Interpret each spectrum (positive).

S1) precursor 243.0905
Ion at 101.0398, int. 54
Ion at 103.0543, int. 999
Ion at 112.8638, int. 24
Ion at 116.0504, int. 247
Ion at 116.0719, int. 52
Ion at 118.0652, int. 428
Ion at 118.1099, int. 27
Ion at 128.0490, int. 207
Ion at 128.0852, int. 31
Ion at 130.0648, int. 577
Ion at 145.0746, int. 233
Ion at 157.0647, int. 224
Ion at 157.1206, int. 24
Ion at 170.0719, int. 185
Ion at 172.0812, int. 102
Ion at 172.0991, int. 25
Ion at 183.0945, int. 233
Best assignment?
Fragments with one fitting formula: 128.0490 C9H6N+, 118.0652 C8H8N+, 116.0504 C8H6N+, 103.0543 C8H7+. Ranked ion formulas (unconfirmed): C11H16ClN2O2+, score 0.21. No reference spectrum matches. RT 135 s.

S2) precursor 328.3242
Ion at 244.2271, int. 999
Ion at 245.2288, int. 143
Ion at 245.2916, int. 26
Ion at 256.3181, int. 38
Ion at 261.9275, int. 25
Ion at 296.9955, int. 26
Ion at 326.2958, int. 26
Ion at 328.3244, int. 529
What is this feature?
Ranked ion formulas (unconfirmed): C20H42NO2+, score 0.14. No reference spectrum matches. RT 337 s.

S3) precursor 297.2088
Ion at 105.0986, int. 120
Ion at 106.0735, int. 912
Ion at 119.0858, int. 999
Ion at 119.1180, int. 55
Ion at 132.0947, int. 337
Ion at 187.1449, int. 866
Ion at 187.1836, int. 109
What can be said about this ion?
Fragments with one fitting formula: 119.0858 C9H11+. No formula scored well. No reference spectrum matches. RT 190 s.

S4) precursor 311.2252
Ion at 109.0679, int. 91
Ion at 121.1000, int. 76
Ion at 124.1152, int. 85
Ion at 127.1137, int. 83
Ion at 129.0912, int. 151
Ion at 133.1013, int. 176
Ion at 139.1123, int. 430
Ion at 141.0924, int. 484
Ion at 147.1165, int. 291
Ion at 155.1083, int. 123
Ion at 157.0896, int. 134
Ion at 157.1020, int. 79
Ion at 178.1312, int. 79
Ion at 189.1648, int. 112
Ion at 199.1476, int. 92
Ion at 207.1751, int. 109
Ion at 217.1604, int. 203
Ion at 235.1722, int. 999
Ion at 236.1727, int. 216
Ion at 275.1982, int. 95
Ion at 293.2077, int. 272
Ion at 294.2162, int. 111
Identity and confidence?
Fragments with one fitting formula: 147.1165 C11H15+, 133.1013 C10H13+. No formula scored well. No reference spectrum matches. RT 200 s.

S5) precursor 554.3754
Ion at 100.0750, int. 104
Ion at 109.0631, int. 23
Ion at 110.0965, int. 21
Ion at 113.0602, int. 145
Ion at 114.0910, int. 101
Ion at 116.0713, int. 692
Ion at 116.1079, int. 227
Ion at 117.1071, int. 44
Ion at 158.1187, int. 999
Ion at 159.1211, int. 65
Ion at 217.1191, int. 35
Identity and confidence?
Fragments with one fitting formula: 116.1079 C6H14NO+, 116.0713 C5H10NO2+, 113.0602 C6H9O2+. No formula scored well. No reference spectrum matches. RT 177 s.

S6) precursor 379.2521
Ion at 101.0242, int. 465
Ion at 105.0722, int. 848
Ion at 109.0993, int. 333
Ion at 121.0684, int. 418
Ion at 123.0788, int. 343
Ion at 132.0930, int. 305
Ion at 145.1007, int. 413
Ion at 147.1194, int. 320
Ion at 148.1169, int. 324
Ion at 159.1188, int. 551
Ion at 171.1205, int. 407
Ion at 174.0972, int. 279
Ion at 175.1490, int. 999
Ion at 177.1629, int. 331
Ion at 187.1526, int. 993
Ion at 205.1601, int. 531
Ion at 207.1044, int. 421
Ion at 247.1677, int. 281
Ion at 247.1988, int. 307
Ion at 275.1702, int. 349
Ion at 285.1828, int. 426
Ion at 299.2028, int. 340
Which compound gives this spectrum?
Fragments with one fitting formula: 145.1007 C11H13+. Ranked ion formulas (unconfirmed): C19H39O5S+, score 0.24. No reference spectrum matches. RT 161 s.

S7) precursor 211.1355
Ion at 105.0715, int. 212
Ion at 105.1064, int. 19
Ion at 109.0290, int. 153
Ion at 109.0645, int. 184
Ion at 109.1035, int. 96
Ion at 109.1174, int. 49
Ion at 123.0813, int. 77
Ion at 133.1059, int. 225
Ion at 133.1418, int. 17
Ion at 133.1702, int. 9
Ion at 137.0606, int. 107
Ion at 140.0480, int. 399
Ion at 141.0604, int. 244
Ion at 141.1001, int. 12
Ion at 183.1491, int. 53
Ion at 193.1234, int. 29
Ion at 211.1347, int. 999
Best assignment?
Fragments with one fitting formula: 137.0606 C8H9O2+, 123.0813 C8H11O+. No formula scored well. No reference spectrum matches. RT 225 s.

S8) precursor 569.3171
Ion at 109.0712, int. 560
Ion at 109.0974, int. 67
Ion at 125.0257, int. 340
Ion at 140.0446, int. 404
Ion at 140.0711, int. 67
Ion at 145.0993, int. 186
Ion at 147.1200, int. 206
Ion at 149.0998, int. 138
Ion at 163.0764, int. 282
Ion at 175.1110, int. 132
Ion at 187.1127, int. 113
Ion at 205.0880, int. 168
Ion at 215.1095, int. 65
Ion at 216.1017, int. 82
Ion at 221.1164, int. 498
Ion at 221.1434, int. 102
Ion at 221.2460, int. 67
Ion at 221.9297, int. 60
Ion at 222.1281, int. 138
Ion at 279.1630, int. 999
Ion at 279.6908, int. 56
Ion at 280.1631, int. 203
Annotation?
Fragments with one fitting formula: 140.0711 C7H10NO2+, 140.0446 C5H6N3O2+. No formula scored well. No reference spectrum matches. RT 312 s.

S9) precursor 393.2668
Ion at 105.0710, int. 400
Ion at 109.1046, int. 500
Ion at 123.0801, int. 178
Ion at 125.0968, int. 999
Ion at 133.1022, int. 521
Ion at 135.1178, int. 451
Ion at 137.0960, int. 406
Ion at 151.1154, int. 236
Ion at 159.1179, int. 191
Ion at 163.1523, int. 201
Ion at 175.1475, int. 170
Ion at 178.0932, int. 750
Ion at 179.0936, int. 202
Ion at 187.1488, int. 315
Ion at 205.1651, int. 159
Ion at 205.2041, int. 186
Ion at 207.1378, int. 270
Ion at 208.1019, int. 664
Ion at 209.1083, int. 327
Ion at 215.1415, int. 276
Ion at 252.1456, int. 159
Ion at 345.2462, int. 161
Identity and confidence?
Fragments with one fitting formula: 133.1022 C10H13+, 125.0968 C8H13O+. No formula scored well. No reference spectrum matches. RT 168 s.

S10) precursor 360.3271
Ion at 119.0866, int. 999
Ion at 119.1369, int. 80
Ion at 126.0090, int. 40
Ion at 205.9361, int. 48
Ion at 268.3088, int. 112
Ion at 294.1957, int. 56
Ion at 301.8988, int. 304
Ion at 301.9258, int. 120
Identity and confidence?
Ion formula probably C22H43NNaO+. Another ion of the same compound would help confirm this. RT 369 s.

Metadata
Source: Salinispora mooreana
Instrument: 6520 Quadrupole Time-of-Flight LC/MS
This injection: time: day 7; extract: ethyl acetate; medium: A1 medium; strain: CNS_237; setting: isolation site: Palau
Project: Salinispora chemotyping project
Keywords: salinispora
